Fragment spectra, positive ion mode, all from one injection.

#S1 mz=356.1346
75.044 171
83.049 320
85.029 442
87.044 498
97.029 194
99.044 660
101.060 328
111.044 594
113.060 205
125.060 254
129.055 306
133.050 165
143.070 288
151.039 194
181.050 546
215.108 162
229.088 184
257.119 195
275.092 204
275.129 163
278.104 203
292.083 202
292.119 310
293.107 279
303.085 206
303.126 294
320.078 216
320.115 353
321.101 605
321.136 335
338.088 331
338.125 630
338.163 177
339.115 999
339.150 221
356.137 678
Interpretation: Best ion formula, uncertain: C16H22NO8+. Retention 142 s.
Annotated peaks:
75.044: C3H7O2+
83.049: C5H7O+
85.029: C4H5O2+
87.044: C4H7O2+
97.029: C5H5O2+
99.044: C5H7O2+
101.060: C5H9O2+
111.044: C6H7O2+
113.060: C6H9O2+
125.060: C7H9O2+
129.055: C6H9O3+
133.050: C5H9O4+
143.070: C7H11O3+
151.039: C8H7O3+
181.050: C9H9O4+
275.092: C15H15O5+ (CH7NO3 lost)
278.104: C14H16NO5+ (C2H6O3 lost)
292.119: C15H18NO5+ (CH2O2 + H2O lost)
356.137: C16H22NO8+ precursor

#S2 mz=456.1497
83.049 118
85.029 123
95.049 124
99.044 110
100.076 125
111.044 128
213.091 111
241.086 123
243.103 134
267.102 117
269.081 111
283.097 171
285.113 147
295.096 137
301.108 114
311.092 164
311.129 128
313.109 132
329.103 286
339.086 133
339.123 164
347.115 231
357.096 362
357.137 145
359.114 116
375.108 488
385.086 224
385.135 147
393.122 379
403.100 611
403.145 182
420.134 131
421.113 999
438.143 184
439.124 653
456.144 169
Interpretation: Best ion formula, uncertain: C20H26NO11+. Retention 143 s.
Annotated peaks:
83.049: C5H7O+
85.029: C4H5O2+
95.049: C6H7O+
99.044: C5H7O2+
111.044: C6H7O2+
213.091: C14H13O2+
241.086: C15H13O3+
243.103: C15H15O3+
267.102: C17H15O3+
283.097: C17H15O4+
285.113: C17H17O4+
295.096: C18H15O4+
301.108: C17H17O5+
311.092: C18H15O5+
311.129: C19H19O4+
329.103: C18H17O6+
339.086: C19H15O6+
357.096: C19H17O7+ (CH9NO4 lost)
359.114: C19H19O7+ (CH7NO4 lost)
375.108: C19H19O8+ (CH7NO3 lost)
421.113: C20H21O10+ (H2O + NH3 lost)
439.124: C20H23O11+ (NH3 lost)

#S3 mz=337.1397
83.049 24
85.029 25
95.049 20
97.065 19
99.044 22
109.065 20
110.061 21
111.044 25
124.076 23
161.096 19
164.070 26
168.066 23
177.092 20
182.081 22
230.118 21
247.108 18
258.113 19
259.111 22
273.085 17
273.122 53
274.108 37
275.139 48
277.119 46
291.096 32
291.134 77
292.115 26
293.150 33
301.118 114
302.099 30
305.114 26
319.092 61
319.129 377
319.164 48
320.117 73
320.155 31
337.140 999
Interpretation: Likely formula C16H20N2O6 ([M+H]+, ion C16H21N2O6+). Retention 144 s.
Annotated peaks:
83.049: C5H7O+
85.029: C4H5O2+
95.049: C6H7O+
97.065: C6H9O+
99.044: C5H7O2+
109.065: C7H9O+
110.061: C6H8NO+
111.044: C6H7O2+
124.076: C7H10NO+
161.096: C11H13O+
164.070: C9H10NO2+
168.066: C8H10NO3+
182.081: C9H12NO3+
230.118: C14H16NO2+
247.108: C13H15N2O3+ (C3H6O3 lost)
258.113: C15H16NO3+ (CH5NO3 lost)
274.108: C15H16NO4+ (CH5NO2 lost)
275.139: C15H19N2O3+ (CH2O3 lost)
277.119: C14H17N2O4+ (C2H4O2 lost)
291.134: C15H19N2O4+ (CH2O2 lost)
293.150: C15H21N2O4+ (CO2 lost)
301.118: C16H17N2O4+ (2 H2O lost)
305.114: C15H17N2O5+ (CH4O lost)
319.129: C16H19N2O5+ (H2O lost)
337.140: C16H21N2O6+ precursor

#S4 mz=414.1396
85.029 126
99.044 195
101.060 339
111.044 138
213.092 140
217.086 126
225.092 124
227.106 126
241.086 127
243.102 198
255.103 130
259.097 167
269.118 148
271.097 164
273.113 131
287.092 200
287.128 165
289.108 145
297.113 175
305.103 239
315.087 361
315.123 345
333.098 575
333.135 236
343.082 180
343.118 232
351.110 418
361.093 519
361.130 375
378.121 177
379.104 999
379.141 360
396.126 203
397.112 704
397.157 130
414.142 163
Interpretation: Likely formula C18H20O10 ([M+NH4]+, ion C18H24NO10+). Retention 144 s.
Annotated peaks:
85.029: C4H5O2+
99.044: C5H7O2+
101.060: C5H9O2+
111.044: C6H7O2+
213.092: C14H13O2+
217.086: C13H13O3+
225.092: C15H13O2+
241.086: C15H13O3+
243.102: C15H15O3+
255.103: C16H15O3+
259.097: C15H15O4+
269.118: C17H17O3+
271.097: C16H15O4+
273.113: C16H17O4+
287.092: C16H15O5+
287.128: C17H19O4+
289.108: C16H17O5+
305.103: C16H17O6+
315.087: C17H15O6+ (CH9NO4 lost)
333.098: C17H17O7+ (CH7NO3 lost)
343.082: C18H15O7+ (H9NO3 lost)
361.093: C18H17O8+ (2 H2O + NH3 lost)
397.112: C18H21O10+ (NH3 lost)
414.142: C18H24NO10+ precursor

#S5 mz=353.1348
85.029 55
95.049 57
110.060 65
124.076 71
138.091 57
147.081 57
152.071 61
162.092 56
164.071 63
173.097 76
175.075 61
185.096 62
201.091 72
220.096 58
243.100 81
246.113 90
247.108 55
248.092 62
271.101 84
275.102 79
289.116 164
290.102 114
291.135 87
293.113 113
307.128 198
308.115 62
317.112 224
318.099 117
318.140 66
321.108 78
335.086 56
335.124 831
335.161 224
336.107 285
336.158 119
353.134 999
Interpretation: Best ion formula, uncertain: C16H21N2O7+. Retention 148 s.
Annotated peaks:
85.029: C4H5O2+
95.049: C6H7O+
110.060: C6H8NO+
124.076: C7H10NO+
138.091: C8H12NO+
147.081: C10H11O+
152.071: C8H10NO2+
162.092: C10H12NO+
164.071: C9H10NO2+
173.097: C12H13O+
175.075: C11H11O2+
185.096: C13H13O+
201.091: C13H13O2+
246.113: C14H16NO3+
247.108: C13H15N2O3+
248.092: C13H14NO4+
289.116: C12H19NO7+•
291.135: C15H19N2O4+ (CH2O3 lost)
293.113: C14H17N2O5+ (C2H4O2 lost)
318.099: C16H16NO6+ (H2O + NH3 lost)
321.108: C15H17N2O6+ (CH4O lost)
335.124: C16H19N2O6+ (H2O lost)
353.134: C16H21N2O7+ precursor

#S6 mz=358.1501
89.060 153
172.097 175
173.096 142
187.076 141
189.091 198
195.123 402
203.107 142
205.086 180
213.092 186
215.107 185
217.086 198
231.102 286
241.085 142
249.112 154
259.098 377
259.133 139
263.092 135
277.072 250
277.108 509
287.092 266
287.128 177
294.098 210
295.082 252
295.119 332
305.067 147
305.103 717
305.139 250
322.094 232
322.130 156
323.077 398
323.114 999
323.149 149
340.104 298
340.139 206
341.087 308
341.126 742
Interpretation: The ion is C16H24NO8+. Retention 148 s.
Annotated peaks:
89.060: C4H9O2+
172.097: C8H14NO3+
173.096: C12H13O+
187.076: C12H11O2+
189.091: C12H13O2+
195.123: C8H19O5+
203.107: C13H15O2+
205.086: C12H13O3+
213.092: C14H13O2+
215.107: C14H15O2+
217.086: C13H13O3+
231.102: C14H15O3+
249.112: C14H17O4+
263.092: C14H15O5+ (C2H9NO3 lost)
277.072: C14H13O6+ (C2H11NO2 lost)
277.108: C15H17O5+ (CH7NO3 lost)
287.092: C16H15O5+ (H9NO3 lost)
294.098: C14H16NO6+ (C2H8O2 lost)
295.082: C14H15O7+ (C2H9NO lost)
295.119: C15H19O6+ (CH5NO2 lost)
305.103: C16H17O6+ (2 H2O + NH3 lost)
322.130: C16H20NO6+ (2 H2O lost)
340.139: C16H22NO7+ (H2O lost)

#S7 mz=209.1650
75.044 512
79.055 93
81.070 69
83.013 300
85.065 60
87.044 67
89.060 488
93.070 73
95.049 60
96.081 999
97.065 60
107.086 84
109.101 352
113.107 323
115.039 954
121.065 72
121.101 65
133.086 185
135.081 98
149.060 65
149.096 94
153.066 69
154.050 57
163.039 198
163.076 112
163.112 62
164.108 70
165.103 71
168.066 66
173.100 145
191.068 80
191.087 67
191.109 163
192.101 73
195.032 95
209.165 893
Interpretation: Best ion formula, uncertain: C12H21N2O+. A better scan would help confirm this. Retention 149 s.

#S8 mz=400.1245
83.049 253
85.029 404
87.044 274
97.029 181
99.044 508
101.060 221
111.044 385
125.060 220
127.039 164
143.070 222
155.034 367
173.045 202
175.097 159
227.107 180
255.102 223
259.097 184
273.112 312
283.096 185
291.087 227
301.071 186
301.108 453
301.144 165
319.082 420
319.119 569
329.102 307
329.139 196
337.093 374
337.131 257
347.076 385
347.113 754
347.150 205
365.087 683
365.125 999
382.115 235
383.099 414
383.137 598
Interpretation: Best ion formula, uncertain: C17H22NO10+. Retention 149 s.
Annotated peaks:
83.049: C5H7O+
85.029: C4H5O2+
87.044: C4H7O2+
97.029: C5H5O2+
99.044: C5H7O2+
101.060: C5H9O2+
111.044: C6H7O2+
125.060: C7H9O2+
127.039: C6H7O3+
143.070: C7H11O3+
155.034: C7H7O4+
173.045: C7H9O5+
175.097: C8H15O4+
227.107: C15H15O2+
255.102: C16H15O3+
259.097: C15H15O4+
273.112: C16H17O4+
291.087: C15H15O6+
301.071: C16H13O6+ (CH9NO4 lost)
319.082: C16H15O7+ (CH7NO3 lost)
337.093: C16H17O8+ (CH5NO2 lost)
347.076: C17H15O8+ (2 H2O + NH3 lost)
365.087: C17H17O9+ (H2O + NH3 lost)
382.115: C17H20NO9+ (H2O lost)
383.099: C17H19O10+ (NH3 lost)

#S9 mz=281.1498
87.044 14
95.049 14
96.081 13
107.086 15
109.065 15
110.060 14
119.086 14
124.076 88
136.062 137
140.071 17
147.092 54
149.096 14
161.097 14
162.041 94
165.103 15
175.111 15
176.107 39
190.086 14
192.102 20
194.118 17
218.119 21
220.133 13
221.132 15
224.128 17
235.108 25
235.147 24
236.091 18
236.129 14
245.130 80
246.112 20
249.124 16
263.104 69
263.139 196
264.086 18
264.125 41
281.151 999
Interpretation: Best ion formula, uncertain: C14H21N2O4+. Retention 150 s.
Annotated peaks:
87.044: C4H7O2+
95.049: C6H7O+
96.081: C6H10N+
107.086: C8H11+
109.065: C7H9O+
110.060: C6H8NO+
119.086: C9H11+
124.076: C7H10NO+
140.071: C7H10NO2+
147.092: C9H11N2+
161.097: C11H13O+
165.103: C9H13N2O+
175.111: C12H15O+
176.107: C11H14NO+
190.086: C11H12NO2+ (C3H9NO2 lost)
192.102: C11H14NO2+ (C3H7NO2 lost)
194.118: C11H16NO2+ (C3H5NO2 lost)
218.119: C13H16NO2+ (CH5NO2 lost)
220.133: C13H18NO2+ (CH3NO2 lost)
224.128: C12H18NO3+ (C2H3NO lost)
235.108: C12H15N2O3+ (C2H6O lost)
236.091: C12H14NO4+ (C2H7N lost)
236.129: C13H18NO3+ (CH3NO lost)
246.112: C14H16NO3+ (H2O + NH3 lost)
249.124: C13H17N2O3+ (CH4O lost)
263.139: C14H19N2O3+ (H2O lost)
281.151: C14H21N2O4+ precursor

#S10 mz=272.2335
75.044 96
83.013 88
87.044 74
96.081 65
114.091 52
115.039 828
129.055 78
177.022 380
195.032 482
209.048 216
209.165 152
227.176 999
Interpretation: Best ion formula, uncertain: C14H30N3O2+. A better scan would help confirm this. Retention 150 s.

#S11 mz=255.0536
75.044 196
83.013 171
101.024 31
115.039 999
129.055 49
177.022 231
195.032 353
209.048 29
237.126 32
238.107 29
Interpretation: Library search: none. Formula candidates: C8H15O7S+, score 0.52; C11H12ClN2O3+, score 0.29. Assuming C8H15O7S+: fragment formulas: 195.032 C6H11O5S+, 177.022 C6H9O4S+, 129.055 C6H9O3+, 115.039 C5H7O3+, 83.013 C4H3O2+, 75.044 C3H7O2+. Losses from the precursor: C2H4O2 to 195.032. Retention 151 s.

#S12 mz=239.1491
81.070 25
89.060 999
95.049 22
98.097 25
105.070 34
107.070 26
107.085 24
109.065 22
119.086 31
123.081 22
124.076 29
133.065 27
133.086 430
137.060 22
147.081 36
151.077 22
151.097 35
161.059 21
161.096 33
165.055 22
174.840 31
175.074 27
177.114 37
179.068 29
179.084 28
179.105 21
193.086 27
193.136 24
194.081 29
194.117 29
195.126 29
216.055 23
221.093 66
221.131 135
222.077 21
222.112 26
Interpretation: Likely pentaethylene glycol, OCCOCCOCCOCCOCCO (C10H22O6, [M+H]+). Retention 155 s.
Candidates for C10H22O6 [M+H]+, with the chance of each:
pentaethylene glycol, OCCOCCOCCOCCOCCO (76%)
not listed (24%)
Annotated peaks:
89.060: C4H9O2+
133.086: C6H13O3+

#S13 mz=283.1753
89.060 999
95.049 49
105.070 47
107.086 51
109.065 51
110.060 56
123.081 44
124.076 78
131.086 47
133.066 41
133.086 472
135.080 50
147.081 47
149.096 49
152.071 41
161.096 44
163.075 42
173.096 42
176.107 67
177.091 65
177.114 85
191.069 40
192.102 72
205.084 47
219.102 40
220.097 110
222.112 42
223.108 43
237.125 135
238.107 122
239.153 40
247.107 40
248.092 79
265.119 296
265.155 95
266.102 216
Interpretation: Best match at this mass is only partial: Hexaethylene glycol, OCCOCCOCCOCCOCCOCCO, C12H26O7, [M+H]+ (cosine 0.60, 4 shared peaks). Formula candidates: C12H27O7+, score 0.12. Low-mass fragments fit 133.086 C6H13O3+, 124.076 C7H10NO+, 110.060 C6H8NO+, 89.060 C4H9O2+. Retention 156 s.

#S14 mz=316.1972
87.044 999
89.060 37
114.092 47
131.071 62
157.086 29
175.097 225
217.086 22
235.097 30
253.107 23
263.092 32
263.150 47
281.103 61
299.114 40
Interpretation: Best ion formula, uncertain: C12H30NO8+. Retention 164 s.
Annotated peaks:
87.044: C4H7O2+
131.071: C6H11O3+

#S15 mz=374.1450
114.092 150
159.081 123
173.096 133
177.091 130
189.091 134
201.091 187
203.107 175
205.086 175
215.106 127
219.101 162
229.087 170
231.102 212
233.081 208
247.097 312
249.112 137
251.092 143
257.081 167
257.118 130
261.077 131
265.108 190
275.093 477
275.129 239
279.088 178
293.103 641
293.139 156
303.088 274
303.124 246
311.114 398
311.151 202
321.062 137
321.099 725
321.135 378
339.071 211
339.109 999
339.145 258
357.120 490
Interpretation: Likely formula C16H20O9 ([M+NH4]+, ion C16H24NO9+). Retention 167 s.

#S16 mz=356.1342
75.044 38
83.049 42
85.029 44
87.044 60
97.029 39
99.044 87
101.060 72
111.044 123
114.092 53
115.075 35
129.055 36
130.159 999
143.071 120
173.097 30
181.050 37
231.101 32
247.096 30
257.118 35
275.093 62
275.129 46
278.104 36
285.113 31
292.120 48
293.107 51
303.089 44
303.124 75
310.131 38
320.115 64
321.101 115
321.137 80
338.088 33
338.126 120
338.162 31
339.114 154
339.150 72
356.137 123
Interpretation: Best ion formula, uncertain: C16H22NO8+. Retention 167 s.

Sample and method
Source given for the study: environmental samples
Acquired on: Q Exactive
Study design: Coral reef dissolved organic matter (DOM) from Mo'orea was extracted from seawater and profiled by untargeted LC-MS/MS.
Method: Q Exactive LC-MS/MS, PPL extract
Material: seawater DOM (PPL extract)
Setting: coral reef, Mo'orea
Data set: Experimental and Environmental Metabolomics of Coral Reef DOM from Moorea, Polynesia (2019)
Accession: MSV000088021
